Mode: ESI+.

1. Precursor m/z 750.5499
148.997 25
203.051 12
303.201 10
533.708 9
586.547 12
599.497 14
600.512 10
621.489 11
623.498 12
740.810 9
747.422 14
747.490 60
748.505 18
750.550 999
Ion formula C41H77NNaO9+; adduct and structure open. This ion alone may not settle the call. Elutes at 719 s.

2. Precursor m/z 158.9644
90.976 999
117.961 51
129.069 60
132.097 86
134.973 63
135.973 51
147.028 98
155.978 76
Reads as inorganic or metal-containing ion. Estimated probability 0.65. Elutes at 800 s.

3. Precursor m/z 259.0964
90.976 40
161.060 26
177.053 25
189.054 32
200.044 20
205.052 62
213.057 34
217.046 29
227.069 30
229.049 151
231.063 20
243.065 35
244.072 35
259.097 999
Ion formula C15H15O4+; adduct and structure open. Elutes at 789 s.

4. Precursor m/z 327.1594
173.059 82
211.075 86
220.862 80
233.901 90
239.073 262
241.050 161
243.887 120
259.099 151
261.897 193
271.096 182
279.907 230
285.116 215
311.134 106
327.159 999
Ion C20H23O4+, likely [M+H]+ of C20H22O4; structure open. Elutes at 782 s.

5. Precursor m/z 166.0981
95.082 105
109.107 70
119.059 86
123.094 51
124.088 999 C6H10N3+
126.077 194
126.129 74
130.081 117
148.088 109 C8H10N3+
149.056 140
166.095 311
Ion C8H12N3O+, likely [M+H]+ of C8H11N3O; structure open. A better scan would help confirm this. Estimated probability 0.82. Elutes at 771 s.

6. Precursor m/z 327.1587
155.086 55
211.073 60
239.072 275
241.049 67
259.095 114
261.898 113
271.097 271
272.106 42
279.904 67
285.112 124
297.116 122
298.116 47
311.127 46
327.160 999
Ion formula C20H23O4+; adduct and structure open. A better scan would help confirm this. Elutes at 712 s.

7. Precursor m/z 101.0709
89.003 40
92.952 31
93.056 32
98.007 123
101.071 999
Best ion formula, uncertain: C4H9N2O+. A better scan would help confirm this. Elutes at 757 s.

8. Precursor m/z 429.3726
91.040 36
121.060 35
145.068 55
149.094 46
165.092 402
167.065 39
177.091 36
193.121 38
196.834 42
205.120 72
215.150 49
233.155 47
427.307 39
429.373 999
Best ion formula, uncertain: C29H49O2+. Elutes at 766 s.

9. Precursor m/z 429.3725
149.097 49
163.112 104 C11H15O+
164.086 78
165.091 491 C10H13O2+
166.097 105
175.110 67
177.091 128 C11H13O2+
191.107 103 C12H15O2+
203.139 48
205.122 89 C13H17O2+
219.140 55
275.203 79
427.303 74
429.373 999 C29H49O2+ precursor
Ion formula C29H49O2+; adduct and structure open. A better scan would help confirm this. Estimated probability 0.96. Elutes at 804 s.

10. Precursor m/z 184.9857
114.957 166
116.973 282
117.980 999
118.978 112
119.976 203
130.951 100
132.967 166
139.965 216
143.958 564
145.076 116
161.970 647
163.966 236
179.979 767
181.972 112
Reads as inorganic or metal-containing ion. Estimated probability 0.80. Elutes at 808 s.

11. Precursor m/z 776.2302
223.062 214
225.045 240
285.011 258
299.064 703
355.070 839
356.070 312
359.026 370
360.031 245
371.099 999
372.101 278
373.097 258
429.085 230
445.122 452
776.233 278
Reads as siloxane background ion. A better scan would help confirm this. Estimated probability 0.91. Elutes at 758 s.

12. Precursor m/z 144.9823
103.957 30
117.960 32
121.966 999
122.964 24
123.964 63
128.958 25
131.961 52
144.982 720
Reads as inorganic or metal-containing ion. Estimated probability 0.80. Elutes at 782 s.

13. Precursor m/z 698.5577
183.045 66 C12H7O2+
250.254 97 C17H32N+
262.253 999 C18H32N+
263.255 182
280.264 174 C18H34NO+
281.271 66
518.497 281
519.493 89 C38H63+
573.494 183
574.500 60
576.508 72
680.547 393 C40H74NO7+
681.548 147
698.554 59 C40H76NO8+ precursor
Tentatively the lipid HexCer 34:2;O2 (C40H75NO8, [M+H]+). Estimated probability 0.56. Elutes at 724 s.

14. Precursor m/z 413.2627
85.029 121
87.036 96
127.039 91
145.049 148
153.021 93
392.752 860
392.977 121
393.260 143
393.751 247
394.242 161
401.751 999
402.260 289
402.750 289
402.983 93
By mass alone: 127.039 C6H7O3+, 85.029 C4H5O2+. Elutes at 722 s.

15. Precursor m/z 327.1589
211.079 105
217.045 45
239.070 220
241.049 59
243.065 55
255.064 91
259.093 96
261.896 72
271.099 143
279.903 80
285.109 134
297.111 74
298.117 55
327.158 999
Ion C20H23O4+, likely [M+H]+ of C20H22O4; structure open. Elutes at 745 s.

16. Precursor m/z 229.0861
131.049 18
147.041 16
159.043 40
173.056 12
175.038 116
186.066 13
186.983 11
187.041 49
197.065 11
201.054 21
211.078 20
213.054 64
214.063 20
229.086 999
Ion formula C14H13O3+; adduct and structure open. A better scan would help confirm this. Elutes at 764 s.

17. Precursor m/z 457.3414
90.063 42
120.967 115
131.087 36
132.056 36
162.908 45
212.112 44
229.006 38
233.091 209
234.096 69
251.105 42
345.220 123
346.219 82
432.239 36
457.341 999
Best ion formula, uncertain: C24H51NaO4P+. Elutes at 741 s.

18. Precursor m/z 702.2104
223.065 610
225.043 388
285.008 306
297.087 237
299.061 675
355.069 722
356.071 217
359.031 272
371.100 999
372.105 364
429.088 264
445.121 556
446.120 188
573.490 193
No confident match or formula. Elutes at 716 s.

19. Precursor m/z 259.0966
161.060 18 C10H9O2+
177.051 21
189.054 62 C11H9O3+
202.027 18
203.034 17 C11H7O4+
205.049 69 C11H9O4+
217.051 35 C12H9O4+
217.082 32
227.072 28
229.050 121 C13H9O4+
231.099 25
243.066 47 C14H11O4+
244.071 26
259.097 999 C15H15O4+ precursor
Ion C15H15O4+, likely [M+H]+ of C15H14O4; structure open. Estimated probability 0.87. Elutes at 719 s.
Possible structures for C15H14O4 [M+H]+ (probability): 0.24 Xanthoxyletin, COc1c2c(cc3oc(=O)ccc13)OC(C)(C)C=C2; 0.07 5-Methoxyseselin, COc1cc2c(c3oc(=O)ccc13)C=CC(C)(C)O2; 0.69 none of these

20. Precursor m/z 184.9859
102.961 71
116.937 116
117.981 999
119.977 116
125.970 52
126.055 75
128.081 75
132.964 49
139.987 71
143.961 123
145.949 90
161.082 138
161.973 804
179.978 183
Reads as inorganic or metal-containing ion. Estimated probability 0.80. Elutes at 738 s.

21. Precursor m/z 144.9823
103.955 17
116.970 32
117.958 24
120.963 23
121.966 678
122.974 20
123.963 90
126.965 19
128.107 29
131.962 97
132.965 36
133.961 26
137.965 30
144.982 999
Reads as inorganic or metal-containing ion. Estimated probability 0.80. Elutes at 708 s.

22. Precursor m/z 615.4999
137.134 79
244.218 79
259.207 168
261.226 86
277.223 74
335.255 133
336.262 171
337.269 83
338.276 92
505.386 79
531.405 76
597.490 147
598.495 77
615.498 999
Ion formula C39H67O5+; adduct and structure open. A better scan would help confirm this. Elutes at 754 s.

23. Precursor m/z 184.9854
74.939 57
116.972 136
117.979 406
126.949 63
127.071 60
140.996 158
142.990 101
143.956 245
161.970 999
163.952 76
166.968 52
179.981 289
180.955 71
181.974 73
Reads as inorganic or metal-containing ion. Estimated probability 0.80. Elutes at 771 s.

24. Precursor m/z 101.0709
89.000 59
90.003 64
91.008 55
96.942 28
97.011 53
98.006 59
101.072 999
Best ion formula, uncertain: C4H9N2O+. A better scan would help confirm this. Elutes at 789 s.

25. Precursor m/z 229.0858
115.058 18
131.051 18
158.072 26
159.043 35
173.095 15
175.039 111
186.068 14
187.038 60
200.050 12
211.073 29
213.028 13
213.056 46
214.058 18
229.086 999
Ion formula C14H13O3+; adduct and structure open. A better scan would help confirm this. Elutes at 796 s.

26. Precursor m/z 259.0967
159.039 20
171.082 27
177.057 19
189.055 80 C11H9O3+
201.057 27
202.029 24
205.049 93 C11H9O4+
217.050 73 C12H9O4+
218.055 22
227.067 20
229.050 127 C13H9O4+
243.065 59 C14H11O4+
244.077 58
259.098 999 C15H15O4+ precursor
Ion formula C15H15O4+; adduct and structure open. A better scan would help confirm this. Estimated probability 0.96. Elutes at 756 s.
Possible structures for C15H14O4 [M+H]+ (probability): 0.06 5-Methoxyseselin, COc1cc2c(c3oc(=O)ccc13)C=CC(C)(C)O2; 0.04 Alloxanthoxyletin, COc1cc2oc(=O)ccc2c2c1C=CC(C)(C)O2; 0.04 Luvangetin, COc1c2c(cc3ccc(=O)oc13)C=CC(C)(C)O2; 0.86 none of these

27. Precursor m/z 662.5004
119.036 27
136.062 999 C5H6N5+
137.066 89
284.810 21
337.098 25
662.502 703 C40H64N5O3+ precursor
Tentatively adenosylhopane, CC(CCC1OC(n2cnc3c(N)ncnc32)C(O)C1O)C1CCC2(C)C1CCC1(C)C2CCC2C3(C)CCCC(C)(C)C3CCC21C (C40H63N5O3, [M+H]+). Estimated probability 0.51. Elutes at 776 s.
Possible structures for C40H63N5O3 [M+H]+ (probability): 0.51 adenosylhopane, CC(CCC1OC(n2cnc3c(N)ncnc32)C(O)C1O)C1CCC2(C)C1CCC1(C)C2CCC2C3(C)CCCC(C)(C)C3CCC21C; 0.49 none of these

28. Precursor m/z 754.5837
276.270 416 C19H34N+
277.273 73
280.266 231
335.154 73
376.329 74
510.504 92 C36H64N+
538.492 146
539.497 87
556.508 236 C37H66NO2+
574.523 468
575.523 207
736.572 999 C43H78NO8+
737.581 539 C43H79NO8+•
738.584 76
Ion C43H80NO9+, likely [M+H]+ of C43H79NO9; structure open. Estimated probability 0.96. Elutes at 751 s.

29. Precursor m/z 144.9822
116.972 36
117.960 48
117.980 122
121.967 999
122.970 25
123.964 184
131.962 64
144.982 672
Reads as inorganic or metal-containing ion. Estimated probability 0.80. Elutes at 748 s.

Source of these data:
Species: Citrus sinensis
Acquired on: maXis 4G
Preparation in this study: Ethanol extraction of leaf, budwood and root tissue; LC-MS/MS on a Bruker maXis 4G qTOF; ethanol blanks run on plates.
Setting: orchard grove
Disease rating: 4
Extract: ethanol
Material: Roots
Strain: Valencia scion
Health: Sick
Genotype: rootstock Swingle
Dataset: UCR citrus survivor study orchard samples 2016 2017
